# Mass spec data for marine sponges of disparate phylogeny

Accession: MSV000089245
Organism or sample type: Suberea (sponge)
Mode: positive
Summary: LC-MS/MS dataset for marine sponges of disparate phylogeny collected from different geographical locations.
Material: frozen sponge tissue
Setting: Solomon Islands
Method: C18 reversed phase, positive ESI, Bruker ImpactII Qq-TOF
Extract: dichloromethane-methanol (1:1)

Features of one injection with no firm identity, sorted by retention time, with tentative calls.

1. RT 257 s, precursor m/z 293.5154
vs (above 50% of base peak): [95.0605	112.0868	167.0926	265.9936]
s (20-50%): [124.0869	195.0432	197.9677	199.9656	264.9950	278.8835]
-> Formula: undetermined. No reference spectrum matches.

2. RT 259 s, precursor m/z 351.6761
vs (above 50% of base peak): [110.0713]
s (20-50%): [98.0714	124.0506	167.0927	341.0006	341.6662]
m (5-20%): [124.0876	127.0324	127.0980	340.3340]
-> By mass alone: 124.0506 C5H6N3O+, 110.0713 C5H8N3+, 98.0714 C4H8N3+. Formula: undetermined. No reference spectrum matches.

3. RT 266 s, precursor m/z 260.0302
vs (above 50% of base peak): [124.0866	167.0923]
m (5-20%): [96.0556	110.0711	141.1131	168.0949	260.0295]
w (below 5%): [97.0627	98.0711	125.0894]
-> Formula: undetermined. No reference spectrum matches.

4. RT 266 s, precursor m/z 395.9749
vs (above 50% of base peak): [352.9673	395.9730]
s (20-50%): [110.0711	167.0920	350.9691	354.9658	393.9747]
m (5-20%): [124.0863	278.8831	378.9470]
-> Neutral losses: NH3 to 378.9470. By mass alone: 124.0863 C6H10N3+, 110.0711 C5H8N3+. Formula: undetermined. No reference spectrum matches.

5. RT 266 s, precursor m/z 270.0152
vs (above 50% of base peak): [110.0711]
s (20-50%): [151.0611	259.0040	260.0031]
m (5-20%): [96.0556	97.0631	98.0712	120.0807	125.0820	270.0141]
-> Formula: undetermined. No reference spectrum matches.

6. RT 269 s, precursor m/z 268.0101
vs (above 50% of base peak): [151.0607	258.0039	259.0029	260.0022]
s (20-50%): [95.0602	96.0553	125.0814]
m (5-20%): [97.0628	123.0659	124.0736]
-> Formula: undetermined. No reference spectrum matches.

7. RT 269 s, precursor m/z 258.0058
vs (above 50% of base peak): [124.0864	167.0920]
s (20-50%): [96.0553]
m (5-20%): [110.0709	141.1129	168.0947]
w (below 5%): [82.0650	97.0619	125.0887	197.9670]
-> Formula: undetermined. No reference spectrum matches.

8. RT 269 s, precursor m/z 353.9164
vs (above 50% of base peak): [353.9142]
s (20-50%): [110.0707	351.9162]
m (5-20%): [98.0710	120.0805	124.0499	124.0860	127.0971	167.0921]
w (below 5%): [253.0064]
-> By mass alone: 127.0971 C5H11N4+, 124.0499 C5H6N3O+, 120.0805 C8H10N+, 110.0707 C5H8N3+, 98.0710 C4H8N3+. Formula: undetermined. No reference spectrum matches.

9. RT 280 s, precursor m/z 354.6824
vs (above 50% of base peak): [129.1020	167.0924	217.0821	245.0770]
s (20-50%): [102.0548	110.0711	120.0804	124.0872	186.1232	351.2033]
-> By mass alone: 120.0804 C8H10N+, 110.0711 C5H8N3+, 102.0548 C4H8NO2+. Formula: undetermined. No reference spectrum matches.

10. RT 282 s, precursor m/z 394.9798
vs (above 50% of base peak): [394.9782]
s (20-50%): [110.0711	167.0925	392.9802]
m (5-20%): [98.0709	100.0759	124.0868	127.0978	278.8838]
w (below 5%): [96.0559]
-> By mass alone: 127.0978 C5H11N4+, 124.0868 C6H10N3+, 110.0711 C5H8N3+, 100.0759 C5H10NO+, 98.0709 C4H8N3+. Formula: undetermined. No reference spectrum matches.

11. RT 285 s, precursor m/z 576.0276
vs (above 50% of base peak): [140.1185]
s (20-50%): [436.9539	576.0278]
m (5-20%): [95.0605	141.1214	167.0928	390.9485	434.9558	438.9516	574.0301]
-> By mass alone: 95.0605 C5H7N2+. Formula: undetermined. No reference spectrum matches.

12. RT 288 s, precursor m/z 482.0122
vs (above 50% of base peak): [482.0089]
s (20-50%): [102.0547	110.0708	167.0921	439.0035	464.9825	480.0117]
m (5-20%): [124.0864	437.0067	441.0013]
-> By mass alone: 124.0864 C6H10N3+, 110.0708 C5H8N3+, 102.0547 C4H8NO2+. Formula: undetermined. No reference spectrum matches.

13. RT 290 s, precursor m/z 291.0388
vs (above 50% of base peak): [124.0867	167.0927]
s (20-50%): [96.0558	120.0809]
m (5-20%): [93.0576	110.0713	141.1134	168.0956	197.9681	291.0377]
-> By mass alone: 124.0867 C6H10N3+, 110.0713 C5H8N3+. Formula: undetermined. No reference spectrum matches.

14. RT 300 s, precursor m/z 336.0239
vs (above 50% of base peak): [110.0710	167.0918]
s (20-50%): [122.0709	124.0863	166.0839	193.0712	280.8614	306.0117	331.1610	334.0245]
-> By mass alone: 124.0863 C6H10N3+, 122.0709 C6H8N3+, 110.0710 C5H8N3+. Formula: undetermined. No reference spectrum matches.

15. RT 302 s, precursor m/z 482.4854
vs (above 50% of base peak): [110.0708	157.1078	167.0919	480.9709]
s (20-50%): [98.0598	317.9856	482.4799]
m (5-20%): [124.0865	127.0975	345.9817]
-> By mass alone: 157.1078 C6H13N4O+, 127.0975 C5H11N4+, 124.0865 C6H10N3+, 110.0708 C5H8N3+. Formula: undetermined. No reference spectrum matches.

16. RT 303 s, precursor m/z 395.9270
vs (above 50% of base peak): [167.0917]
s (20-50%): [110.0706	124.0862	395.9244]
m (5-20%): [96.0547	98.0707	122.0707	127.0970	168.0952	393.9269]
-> By mass alone: 127.0970 C5H11N4+, 124.0862 C6H10N3+, 122.0707 C6H8N3+, 110.0706 C5H8N3+, 98.0707 C4H8N3+. Formula: undetermined. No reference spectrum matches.

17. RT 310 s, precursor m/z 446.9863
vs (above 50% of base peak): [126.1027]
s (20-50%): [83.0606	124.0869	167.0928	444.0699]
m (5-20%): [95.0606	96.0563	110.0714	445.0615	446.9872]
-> By mass alone: 124.0869 C6H10N3+, 110.0714 C5H8N3+, 95.0606 C5H7N2+, 83.0606 C4H7N2+. Formula: undetermined. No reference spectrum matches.

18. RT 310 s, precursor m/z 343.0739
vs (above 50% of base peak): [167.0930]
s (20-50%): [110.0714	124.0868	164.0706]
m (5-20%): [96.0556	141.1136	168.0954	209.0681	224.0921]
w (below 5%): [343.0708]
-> By mass alone: 124.0868 C6H10N3+, 96.0556 C4H6N3+. Formula: undetermined. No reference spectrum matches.

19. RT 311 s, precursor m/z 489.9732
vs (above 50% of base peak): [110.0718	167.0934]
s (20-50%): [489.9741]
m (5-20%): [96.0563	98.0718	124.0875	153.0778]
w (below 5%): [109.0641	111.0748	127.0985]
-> Best ion formula, uncertain: C15H18Br2N5O4+. Estimated probability 0.87.
Peak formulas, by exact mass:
489.9741 C15H18Br2N5O4+ precursor
153.0778 C6H9N4O+
127.0985 C5H11N4+
124.0875 C6H10N3+
110.0718 C5H8N3+
109.0641 C7H9O+
98.0718 C4H8N3+
96.0563 C4H6N3+

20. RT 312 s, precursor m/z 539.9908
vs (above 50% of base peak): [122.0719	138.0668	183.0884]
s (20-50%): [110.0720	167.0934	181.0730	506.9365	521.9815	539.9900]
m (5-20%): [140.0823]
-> Neutral losses: H2O to 521.9815. Formula: undetermined. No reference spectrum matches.

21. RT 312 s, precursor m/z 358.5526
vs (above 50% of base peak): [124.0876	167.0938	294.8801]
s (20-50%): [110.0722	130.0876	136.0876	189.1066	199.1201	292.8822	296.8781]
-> Formula: undetermined. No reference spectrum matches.

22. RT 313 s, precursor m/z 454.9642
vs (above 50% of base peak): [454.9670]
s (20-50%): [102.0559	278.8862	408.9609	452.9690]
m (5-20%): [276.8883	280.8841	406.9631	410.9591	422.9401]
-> Likely inorganic or metal-containing ion. Estimated probability 0.80.

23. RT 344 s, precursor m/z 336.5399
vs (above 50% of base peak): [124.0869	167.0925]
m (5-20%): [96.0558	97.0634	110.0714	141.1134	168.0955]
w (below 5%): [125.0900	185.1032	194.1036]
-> By mass alone: 124.0869 C6H10N3+. Formula: undetermined. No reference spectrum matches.

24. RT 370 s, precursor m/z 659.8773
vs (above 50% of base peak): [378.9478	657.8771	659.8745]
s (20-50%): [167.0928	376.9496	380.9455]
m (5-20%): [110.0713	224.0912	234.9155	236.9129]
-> Likely inorganic or metal-containing ion. Estimated probability 0.65.

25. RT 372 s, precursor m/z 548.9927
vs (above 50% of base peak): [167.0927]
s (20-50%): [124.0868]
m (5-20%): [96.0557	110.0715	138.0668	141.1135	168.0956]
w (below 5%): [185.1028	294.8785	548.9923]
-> By mass alone: 141.1135 C6H13N4+, 124.0868 C6H10N3+. Formula: undetermined. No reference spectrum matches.

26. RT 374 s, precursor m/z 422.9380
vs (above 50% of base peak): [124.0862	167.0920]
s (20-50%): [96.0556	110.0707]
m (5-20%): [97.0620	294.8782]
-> By mass alone: 124.0862 C6H10N3+, 110.0707 C5H8N3+, 96.0556 C4H6N3+. Formula: undetermined. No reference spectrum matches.

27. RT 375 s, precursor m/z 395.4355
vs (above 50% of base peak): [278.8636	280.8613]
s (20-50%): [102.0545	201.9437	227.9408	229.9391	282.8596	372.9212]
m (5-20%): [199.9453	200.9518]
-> By mass alone: 102.0545 C4H8NO2+. Formula: undetermined. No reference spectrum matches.

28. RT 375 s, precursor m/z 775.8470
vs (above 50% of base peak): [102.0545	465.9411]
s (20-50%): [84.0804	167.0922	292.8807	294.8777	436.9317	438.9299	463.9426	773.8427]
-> By mass alone: 102.0545 C4H8NO2+, 84.0804 C5H10N+. Formula: undetermined. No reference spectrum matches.

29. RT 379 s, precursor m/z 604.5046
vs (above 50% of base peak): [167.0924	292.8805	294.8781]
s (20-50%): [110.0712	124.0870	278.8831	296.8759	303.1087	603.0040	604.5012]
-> By mass alone: 124.0870 C6H10N3+, 110.0712 C5H8N3+. Formula: undetermined. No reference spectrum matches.

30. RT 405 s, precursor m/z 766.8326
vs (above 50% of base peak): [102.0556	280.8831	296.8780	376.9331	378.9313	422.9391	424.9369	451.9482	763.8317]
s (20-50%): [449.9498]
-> By mass alone: 102.0556 C4H8NO2+. Formula: undetermined. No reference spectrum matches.

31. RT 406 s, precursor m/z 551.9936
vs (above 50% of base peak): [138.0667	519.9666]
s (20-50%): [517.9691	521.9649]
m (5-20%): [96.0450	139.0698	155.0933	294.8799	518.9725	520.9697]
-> Neutral losses: CH4O to 519.9666. By mass alone: 96.0450 C5H6NO+. Formula: undetermined. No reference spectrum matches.

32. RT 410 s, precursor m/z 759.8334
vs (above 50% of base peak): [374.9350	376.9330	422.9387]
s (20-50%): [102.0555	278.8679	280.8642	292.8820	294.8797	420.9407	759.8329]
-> By mass alone: 102.0555 C4H8NO2+. Formula: undetermined. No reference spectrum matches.

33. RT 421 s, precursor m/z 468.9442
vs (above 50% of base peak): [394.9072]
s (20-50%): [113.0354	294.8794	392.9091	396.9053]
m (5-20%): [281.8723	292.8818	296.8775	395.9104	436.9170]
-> Likely inorganic or metal-containing ion. Estimated probability 0.80.

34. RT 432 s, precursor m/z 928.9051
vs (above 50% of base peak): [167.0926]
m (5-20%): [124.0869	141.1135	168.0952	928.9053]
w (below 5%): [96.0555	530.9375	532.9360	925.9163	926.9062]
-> By mass alone: 141.1135 C6H13N4+, 124.0869 C6H10N3+. Formula: undetermined. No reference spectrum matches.
